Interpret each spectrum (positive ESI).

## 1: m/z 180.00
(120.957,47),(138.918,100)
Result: Likely inorganic or metal-containing ion. This scan alone may not settle the call. (p = 0.78). Eluted at 422 s.

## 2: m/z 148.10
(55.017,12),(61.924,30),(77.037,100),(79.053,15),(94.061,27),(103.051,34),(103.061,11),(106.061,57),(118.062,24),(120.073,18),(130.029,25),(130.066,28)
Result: Likely inorganic or metal-containing ion. This scan alone may not settle the call. (p = 0.78). Eluted at 428 s.

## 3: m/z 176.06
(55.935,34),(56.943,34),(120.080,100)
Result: Likely inorganic or metal-containing ion. This scan alone may not settle the call. (p = 0.78). Eluted at 430 s.

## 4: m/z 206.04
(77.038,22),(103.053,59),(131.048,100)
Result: Likely inorganic or metal-containing ion. This scan alone may not settle the call. (p = 0.78). Eluted at 431 s.

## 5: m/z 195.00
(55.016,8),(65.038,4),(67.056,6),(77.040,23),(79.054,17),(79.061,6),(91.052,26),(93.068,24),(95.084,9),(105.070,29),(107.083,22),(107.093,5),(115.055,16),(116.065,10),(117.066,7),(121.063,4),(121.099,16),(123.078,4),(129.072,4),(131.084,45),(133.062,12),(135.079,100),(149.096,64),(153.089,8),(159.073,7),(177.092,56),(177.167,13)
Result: Formula: undetermined. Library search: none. Eluted at 432 s.

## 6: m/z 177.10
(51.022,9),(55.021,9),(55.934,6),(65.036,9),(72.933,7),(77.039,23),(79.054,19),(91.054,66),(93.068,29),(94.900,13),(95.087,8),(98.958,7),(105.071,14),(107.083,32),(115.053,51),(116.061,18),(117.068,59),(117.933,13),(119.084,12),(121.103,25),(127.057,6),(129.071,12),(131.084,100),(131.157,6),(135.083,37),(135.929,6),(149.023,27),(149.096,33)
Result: Likely inorganic or metal-containing ion. This scan alone may not settle the call. (p = 0.78). Eluted at 434 s.

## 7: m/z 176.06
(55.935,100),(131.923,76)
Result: Likely inorganic or metal-containing ion. This scan alone may not settle the call. (p = 0.78). Eluted at 435 s.

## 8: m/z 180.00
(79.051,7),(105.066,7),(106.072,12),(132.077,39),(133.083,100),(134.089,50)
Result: Likely inorganic or metal-containing ion. This scan alone may not settle the call. (p = 0.78). Eluted at 437 s.

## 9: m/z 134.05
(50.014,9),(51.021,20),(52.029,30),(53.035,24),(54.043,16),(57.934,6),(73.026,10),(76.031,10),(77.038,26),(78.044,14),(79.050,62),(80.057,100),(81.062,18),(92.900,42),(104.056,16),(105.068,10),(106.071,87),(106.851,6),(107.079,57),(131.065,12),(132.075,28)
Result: Likely inorganic or metal-containing ion. This scan alone may not settle the call. (p = 0.78). Eluted at 438 s.

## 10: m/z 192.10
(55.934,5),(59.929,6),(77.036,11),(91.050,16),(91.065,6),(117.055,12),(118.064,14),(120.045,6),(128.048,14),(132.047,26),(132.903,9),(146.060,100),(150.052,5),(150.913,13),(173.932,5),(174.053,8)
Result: Likely inorganic or metal-containing ion. This scan alone may not settle the call. (p = 0.78). Eluted at 439 s.

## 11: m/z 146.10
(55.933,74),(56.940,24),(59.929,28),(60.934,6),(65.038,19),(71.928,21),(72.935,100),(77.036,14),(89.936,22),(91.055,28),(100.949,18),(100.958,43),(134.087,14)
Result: Likely inorganic or metal-containing ion. (p = 0.80). Eluted at 439 s.

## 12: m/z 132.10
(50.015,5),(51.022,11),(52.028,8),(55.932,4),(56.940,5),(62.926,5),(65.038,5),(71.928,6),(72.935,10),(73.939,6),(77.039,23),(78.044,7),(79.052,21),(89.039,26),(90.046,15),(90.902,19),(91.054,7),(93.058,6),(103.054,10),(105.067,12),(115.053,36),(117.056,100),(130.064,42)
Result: Formula: undetermined. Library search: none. Eluted at 439 s.

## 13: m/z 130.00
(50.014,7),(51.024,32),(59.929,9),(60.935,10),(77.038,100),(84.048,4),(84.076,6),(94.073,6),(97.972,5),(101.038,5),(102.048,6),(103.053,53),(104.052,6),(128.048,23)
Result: Likely inorganic or metal-containing ion. This scan alone may not settle the call. (p = 0.78). Eluted at 440 s.

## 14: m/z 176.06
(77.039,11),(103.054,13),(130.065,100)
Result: Likely inorganic or metal-containing ion. This scan alone may not settle the call. (p = 0.78). Eluted at 441 s.

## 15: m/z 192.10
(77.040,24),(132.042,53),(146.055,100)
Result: Likely inorganic or metal-containing ion. This scan alone may not settle the call. (p = 0.78). Eluted at 441 s.

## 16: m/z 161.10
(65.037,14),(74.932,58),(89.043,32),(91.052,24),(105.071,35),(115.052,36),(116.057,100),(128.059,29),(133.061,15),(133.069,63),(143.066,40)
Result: Likely inorganic or metal-containing ion. This scan alone may not settle the call. (p = 0.78). Eluted at 442 s.

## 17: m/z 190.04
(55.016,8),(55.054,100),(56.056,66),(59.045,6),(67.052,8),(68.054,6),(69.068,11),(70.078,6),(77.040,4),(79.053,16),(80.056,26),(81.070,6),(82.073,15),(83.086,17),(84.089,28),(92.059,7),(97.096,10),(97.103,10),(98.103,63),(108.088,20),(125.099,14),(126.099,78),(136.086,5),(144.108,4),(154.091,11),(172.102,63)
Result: Likely inorganic or metal-containing ion. This scan alone may not settle the call. (p = 0.78). Eluted at 443 s.

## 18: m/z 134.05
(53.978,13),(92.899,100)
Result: Likely inorganic or metal-containing ion. This scan alone may not settle the call. (p = 0.78). Eluted at 444 s.

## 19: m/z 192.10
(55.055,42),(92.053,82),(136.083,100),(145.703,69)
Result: Likely inorganic or metal-containing ion. This scan alone may not settle the call. (p = 0.78). Eluted at 444 s.

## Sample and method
Organism or sample type: Mus musculus
Mass spectrometer: ABI Sciex 5600 TripleTOF
Study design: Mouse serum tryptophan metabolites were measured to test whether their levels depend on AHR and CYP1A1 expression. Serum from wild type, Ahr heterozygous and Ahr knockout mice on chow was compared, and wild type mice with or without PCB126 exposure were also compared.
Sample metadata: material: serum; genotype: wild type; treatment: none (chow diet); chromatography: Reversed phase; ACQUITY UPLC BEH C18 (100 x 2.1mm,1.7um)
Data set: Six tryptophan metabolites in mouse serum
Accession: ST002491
